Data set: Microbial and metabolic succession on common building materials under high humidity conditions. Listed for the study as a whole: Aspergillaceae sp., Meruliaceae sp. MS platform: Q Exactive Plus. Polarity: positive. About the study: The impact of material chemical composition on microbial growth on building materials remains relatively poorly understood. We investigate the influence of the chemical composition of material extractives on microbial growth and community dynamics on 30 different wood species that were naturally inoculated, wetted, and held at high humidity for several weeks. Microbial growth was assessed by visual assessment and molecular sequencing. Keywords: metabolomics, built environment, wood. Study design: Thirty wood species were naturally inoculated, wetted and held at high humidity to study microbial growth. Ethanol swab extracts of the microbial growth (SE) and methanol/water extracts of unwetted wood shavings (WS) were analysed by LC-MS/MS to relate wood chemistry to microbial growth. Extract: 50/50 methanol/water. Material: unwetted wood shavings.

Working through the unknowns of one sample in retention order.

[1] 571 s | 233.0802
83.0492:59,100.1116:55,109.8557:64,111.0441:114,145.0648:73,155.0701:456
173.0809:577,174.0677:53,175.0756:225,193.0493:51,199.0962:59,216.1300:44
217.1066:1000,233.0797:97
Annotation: The ion is C13H13O4+. A better scan would help confirm this.

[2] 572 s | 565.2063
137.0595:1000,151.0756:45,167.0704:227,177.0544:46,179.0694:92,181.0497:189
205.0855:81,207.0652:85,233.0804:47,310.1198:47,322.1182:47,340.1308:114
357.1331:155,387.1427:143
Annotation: Ion formula probably C31H33O10+.
Annotated peaks: 137.0595: C8H9O2+; 151.0756: C9H11O2+; 167.0704: C9H11O3+; 177.0544: C10H9O3+; 179.0694: C10H11O3+; 181.0497: C9H9O4+; 205.0855: C12H13O3+; 207.0652: C11H11O4+; 233.0804: C13H13O4+; 340.1308: C20H20O5+•; 357.1331: C20H21O6+; 387.1427: C21H23O7+

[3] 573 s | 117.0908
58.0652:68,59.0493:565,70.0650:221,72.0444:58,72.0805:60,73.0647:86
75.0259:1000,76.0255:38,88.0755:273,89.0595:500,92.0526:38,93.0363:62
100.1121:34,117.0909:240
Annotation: Possibly a dimer of the ion at 59.0493. Precursor loses C2H4 to 89.0595. Fragments with one fitting formula: 89.0595 C4H9O2+, 88.0755 C4H10NO+, 73.0647 C4H9O+, 72.0805 C4H10N+, 72.0444 C3H6NO+, 70.0650 C4H8N+, 59.0493 C3H7O+, 58.0652 C3H8N+. Often a marker: 89.0595 (polyethylene glycol unit), 70.0650 (proline immonium); isomers are possible. No formula scored well. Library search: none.

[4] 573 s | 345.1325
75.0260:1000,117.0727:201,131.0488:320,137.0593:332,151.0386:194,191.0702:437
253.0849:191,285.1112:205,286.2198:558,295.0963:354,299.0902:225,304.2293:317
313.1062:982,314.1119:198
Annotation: Ion formula probably C19H21O6+.
Annotated peaks: 131.0488: C9H7O+; 137.0593: C8H9O2+; 151.0386: C8H7O3+; 191.0702: C11H11O3+; 253.0849: C16H13O3+; 285.1112: C17H17O4+; 295.0963: C18H15O4+; 299.0902: C17H15O5+; 313.1062: C18H17O5+

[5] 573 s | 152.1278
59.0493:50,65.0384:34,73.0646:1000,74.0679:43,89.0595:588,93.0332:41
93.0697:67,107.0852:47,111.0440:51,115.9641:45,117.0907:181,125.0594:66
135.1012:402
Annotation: Tentatively 2-(2-Ethoxyethoxy)ethanol, CCOCCOCCO (C6H14O3, [M+NH4]+). Class: Organooxygen compounds.
Structure candidates for C6H14O3 [M+NH4]+, most likely first: 2-(2-Ethoxyethoxy)ethanol, CCOCCOCCO: 0.54; something else: 0.46
Annotated peaks: 59.0493: C3H7O+; 73.0646: C4H9O+; 89.0595: C4H9O2+; 117.0907: C6H13O2+; 135.1012: C6H15O3+

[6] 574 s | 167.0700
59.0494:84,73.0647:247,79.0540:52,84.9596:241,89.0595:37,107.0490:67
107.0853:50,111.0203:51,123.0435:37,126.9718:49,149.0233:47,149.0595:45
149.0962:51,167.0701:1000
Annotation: Ion C9H11O3+, likely [M+H]+ of C9H10O3; structure open.

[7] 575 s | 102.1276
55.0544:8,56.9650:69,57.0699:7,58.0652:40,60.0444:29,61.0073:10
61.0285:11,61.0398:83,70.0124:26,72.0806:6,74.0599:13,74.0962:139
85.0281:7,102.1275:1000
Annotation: Tentatively Triethylamine, CCN(CC)CC (C6H15N, [M+H]+).

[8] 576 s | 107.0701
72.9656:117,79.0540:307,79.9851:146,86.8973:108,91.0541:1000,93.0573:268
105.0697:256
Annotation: The ion is C4H11O3+. A better scan would help confirm this. Some main peaks are unassigned, so the spectrum may be mixed.

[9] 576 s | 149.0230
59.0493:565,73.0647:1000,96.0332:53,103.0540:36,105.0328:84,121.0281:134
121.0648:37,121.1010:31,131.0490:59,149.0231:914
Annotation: Ion formula probably C8H5O3+. The call may need more than this one scan. Some main peaks are unassigned, so the spectrum may be mixed.

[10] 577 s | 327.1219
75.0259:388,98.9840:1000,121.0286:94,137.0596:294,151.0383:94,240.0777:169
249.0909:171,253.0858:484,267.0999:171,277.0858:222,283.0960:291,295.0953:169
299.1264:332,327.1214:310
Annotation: The ion is C19H19O5+. A better scan would help confirm this.
Annotated peaks: 121.0286: C7H5O2+; 137.0596: C8H9O2+; 151.0383: C8H7O3+; 240.0777: C15H12O3+•; 249.0909: C17H13O2+; 253.0858: C16H13O3+; 277.0858: C18H13O3+; 283.0960: C17H15O4+; 295.0953: C18H15O4+; 299.1264: C18H19O4+; 327.1214: C19H19O5+ precursor

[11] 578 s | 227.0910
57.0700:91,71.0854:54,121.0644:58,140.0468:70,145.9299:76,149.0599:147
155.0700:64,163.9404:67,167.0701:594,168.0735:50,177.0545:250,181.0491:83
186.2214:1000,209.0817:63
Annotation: Ion C11H15O5+, likely [M+H]+ of C11H14O5; structure open. Some main peaks are unassigned, so the spectrum may be mixed.

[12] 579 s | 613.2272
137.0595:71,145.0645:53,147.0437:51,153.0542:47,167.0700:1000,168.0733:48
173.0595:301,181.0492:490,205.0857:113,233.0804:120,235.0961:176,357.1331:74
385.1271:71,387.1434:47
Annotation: Ion formula probably C32H37O12+. Class: Furanoid lignans.
Annotated peaks: 137.0595: C8H9O2+; 145.0645: C10H9O+; 147.0437: C9H7O2+; 153.0542: C8H9O3+; 167.0700: C9H11O3+; 173.0595: C11H9O2+; 181.0492: C9H9O4+; 205.0857: C12H13O3+; 233.0804: C13H13O4+; 235.0961: C13H15O4+; 357.1331: C20H21O6+; 385.1271: C21H21O7+; 387.1434: C21H23O7+

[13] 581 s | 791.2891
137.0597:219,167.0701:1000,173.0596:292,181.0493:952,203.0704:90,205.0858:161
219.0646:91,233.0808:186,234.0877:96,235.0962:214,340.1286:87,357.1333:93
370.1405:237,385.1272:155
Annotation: Ion formula probably C42H47O15+.
Annotated peaks: 137.0597: C8H9O2+; 167.0701: C9H11O3+; 173.0596: C11H9O2+; 181.0493: C9H9O4+; 203.0704: C12H11O3+; 205.0858: C12H13O3+; 219.0646: C12H11O4+; 233.0808: C13H13O4+; 235.0962: C13H15O4+; 357.1333: C20H21O6+; 370.1405: C21H22O6+•; 385.1272: C21H21O7+

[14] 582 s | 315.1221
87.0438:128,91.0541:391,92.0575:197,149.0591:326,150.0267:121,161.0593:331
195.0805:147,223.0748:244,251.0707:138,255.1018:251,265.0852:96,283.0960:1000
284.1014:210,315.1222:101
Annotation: Ion C18H19O5+, likely [M+H]+ of C18H18O5; structure open.
Annotated peaks: 87.0438: C4H7O2+; 91.0541: C7H7+; 149.0591: C9H9O2+; 161.0593: C10H9O2+; 195.0805: C14H11O+; 223.0748: C15H11O2+; 251.0707: C16H11O3+; 255.1018: C16H15O3+; 265.0852: C17H13O3+; 283.0960: C17H15O4+; 315.1222: C18H19O5+ precursor

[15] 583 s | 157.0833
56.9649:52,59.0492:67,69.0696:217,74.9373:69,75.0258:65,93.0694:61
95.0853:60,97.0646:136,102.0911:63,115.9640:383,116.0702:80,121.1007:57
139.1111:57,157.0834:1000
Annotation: The ion is C6H14NaO3+. Another ion of the same compound would help confirm this.

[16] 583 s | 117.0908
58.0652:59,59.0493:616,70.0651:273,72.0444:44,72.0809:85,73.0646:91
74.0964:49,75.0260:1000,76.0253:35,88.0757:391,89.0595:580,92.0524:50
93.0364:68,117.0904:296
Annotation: Possibly a dimer of the ion at 59.0493. Precursor loses C2H4 to 89.0595. Fragments with one fitting formula: 89.0595 C4H9O2+, 88.0757 C4H10NO+, 73.0646 C4H9O+, 72.0809 C4H10N+, 70.0651 C4H8N+, 59.0493 C3H7O+, 58.0652 C3H8N+. Often a marker: 89.0595 (polyethylene glycol unit), 70.0651 (proline immonium); isomers are possible. No formula scored well. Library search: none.

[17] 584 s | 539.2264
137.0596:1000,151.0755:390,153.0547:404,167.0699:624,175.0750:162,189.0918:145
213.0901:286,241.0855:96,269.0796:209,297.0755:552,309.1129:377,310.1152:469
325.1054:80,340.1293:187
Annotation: Ion formula probably C30H35O9+.
Structure candidates for C30H34O9 [M+H]+, most likely first: Spathulatol, COc1cc(C2Oc3c(OC)cc4c(c3C2CO)C(c2ccc(O)c(OC)c2)C(CO)C(CO)C4)ccc1O: 0.29; something else: 0.71
Annotated peaks: 137.0596: C8H9O2+; 151.0755: C9H11O2+; 153.0547: C8H9O3+; 167.0699: C9H11O3+; 175.0750: C11H11O2+; 189.0918: C12H13O2+; 213.0901: C14H13O2+; 241.0855: C15H13O3+; 269.0796: C16H13O4+; 297.0755: C17H13O5+; 309.1129: C19H17O4+; 325.1054: C19H17O5+; 340.1293: C20H20O5+•

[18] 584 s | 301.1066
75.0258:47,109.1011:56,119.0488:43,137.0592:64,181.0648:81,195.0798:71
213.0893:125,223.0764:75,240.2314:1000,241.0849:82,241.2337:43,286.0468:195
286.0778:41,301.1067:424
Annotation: The ion is C17H17O5+. A better scan would help confirm this. Some main peaks are unassigned, so the spectrum may be mixed.

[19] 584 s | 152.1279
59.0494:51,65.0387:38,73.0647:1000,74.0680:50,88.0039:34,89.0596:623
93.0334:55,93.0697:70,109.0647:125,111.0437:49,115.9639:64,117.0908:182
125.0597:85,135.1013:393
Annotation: Tentatively 2-(2-Ethoxyethoxy)ethanol, CCOCCOCCO (C6H14O3, [M+NH4]+).
Structure candidates for C6H14O3 [M+NH4]+, most likely first: 2-(2-Ethoxyethoxy)ethanol, CCOCCOCCO: 0.54; something else: 0.46
Annotated peaks: 59.0494: C3H7O+; 73.0647: C4H9O+; 89.0596: C4H9O2+; 117.0908: C6H13O2+; 135.1013: C6H15O3+

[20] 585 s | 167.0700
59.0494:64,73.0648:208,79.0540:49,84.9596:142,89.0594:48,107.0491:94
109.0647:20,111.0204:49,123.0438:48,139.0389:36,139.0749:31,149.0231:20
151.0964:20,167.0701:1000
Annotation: Ion formula probably C9H11O3+. Possibly formed in the source.

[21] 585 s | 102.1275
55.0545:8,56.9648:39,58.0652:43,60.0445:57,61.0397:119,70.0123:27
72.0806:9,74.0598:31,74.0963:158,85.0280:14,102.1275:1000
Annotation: Tentatively Triethylamine, CCN(CC)CC (C6H15N, [M+H]+).

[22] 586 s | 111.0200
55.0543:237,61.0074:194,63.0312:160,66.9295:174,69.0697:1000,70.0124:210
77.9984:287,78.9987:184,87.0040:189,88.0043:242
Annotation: No formula scored well. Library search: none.

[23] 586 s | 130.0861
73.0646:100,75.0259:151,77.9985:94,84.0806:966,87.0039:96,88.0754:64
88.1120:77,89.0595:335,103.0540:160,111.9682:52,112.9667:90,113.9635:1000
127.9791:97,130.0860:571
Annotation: The ion is C6H12NO2+.
Annotated peaks: 73.0646: C4H9O+; 84.0806: C5H10N+; 88.0754: C4H10NO+; 89.0595: C4H9O2+; 130.0860: C6H12NO2+ precursor

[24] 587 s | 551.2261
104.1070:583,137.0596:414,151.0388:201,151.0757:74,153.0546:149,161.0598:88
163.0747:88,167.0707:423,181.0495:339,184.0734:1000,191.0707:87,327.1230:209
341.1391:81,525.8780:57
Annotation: Fragments with one fitting formula: 167.0707 C9H11O3+, 153.0546 C8H9O3+, 151.0757 C9H11O2+, 104.1070 C5H14NO+. Often a marker: 104.1070 (choline); isomers are possible. No formula scored well. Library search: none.

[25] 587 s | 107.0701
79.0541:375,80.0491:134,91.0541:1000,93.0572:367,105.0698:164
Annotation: The ion is C4H11O3+. A better scan would help confirm this. Some main peaks are unassigned, so the spectrum may be mixed.

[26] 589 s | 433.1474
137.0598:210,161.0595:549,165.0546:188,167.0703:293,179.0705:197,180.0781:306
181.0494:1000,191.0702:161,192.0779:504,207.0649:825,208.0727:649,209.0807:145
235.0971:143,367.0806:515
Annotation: Ion C22H25O9+, likely [M+H]+ of C22H24O9; structure open. Class: Organooxygen compounds.
Structure candidates for C22H24O9 [M+H]+, most likely first: COc1cc(C(=O)C(CO)Oc2c(OC)cc(C=CC=O)cc2OC)cc(OC)c1O (in silico): 0.16; COc1cc(C(C)=O)ccc1OC(CO)C(=O)c1cc(OC)c(OC(C)=O)c(OC)c1: 0.06; something else: 0.78
Annotated peaks: 137.0598: C8H9O2+; 161.0595: C10H9O2+; 165.0546: C9H9O3+; 167.0703: C9H11O3+; 179.0705: C10H11O3+; 180.0781: C10H12O3+•; 181.0494: C9H9O4+; 191.0702: C11H11O3+; 192.0779: C11H12O3+•; 207.0649: C11H11O4+; 208.0727: C11H12O4+•; 209.0807: C11H13O4+; 235.0971: C13H15O4+; 367.0806: C20H15O7+

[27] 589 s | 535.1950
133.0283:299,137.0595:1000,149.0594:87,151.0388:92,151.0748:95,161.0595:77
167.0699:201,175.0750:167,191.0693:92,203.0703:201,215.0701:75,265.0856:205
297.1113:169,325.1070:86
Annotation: Ion formula probably C30H31O9+.
Annotated peaks: 133.0283: C8H5O2+; 137.0595: C8H9O2+; 149.0594: C9H9O2+; 151.0388: C8H7O3+; 151.0748: C9H11O2+; 161.0595: C10H9O2+; 167.0699: C9H11O3+; 175.0750: C11H11O2+; 191.0693: C11H11O3+; 203.0703: C12H11O3+; 215.0701: C13H11O3+; 265.0856: C17H13O3+; 297.1113: C18H17O4+; 325.1070: C19H17O5+

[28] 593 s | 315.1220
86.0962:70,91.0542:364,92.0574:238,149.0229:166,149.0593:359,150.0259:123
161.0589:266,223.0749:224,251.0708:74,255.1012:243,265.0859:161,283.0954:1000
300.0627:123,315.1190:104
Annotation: Ion C18H19O5+, likely [M+H]+ of C18H18O5; structure open.
Annotated peaks: 91.0542: C7H7+; 149.0229: C8H5O3+; 149.0593: C9H9O2+; 161.0589: C10H9O2+; 223.0749: C15H11O2+; 251.0708: C16H11O3+; 255.1012: C16H15O3+; 265.0859: C17H13O3+; 283.0954: C17H15O4+; 315.1190: C18H19O5+ precursor

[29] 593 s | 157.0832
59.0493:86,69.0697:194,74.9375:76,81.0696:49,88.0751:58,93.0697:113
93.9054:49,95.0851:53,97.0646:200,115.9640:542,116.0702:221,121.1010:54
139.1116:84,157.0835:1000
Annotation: Ion formula probably C6H14NaO3+. The call may need more than this one scan.
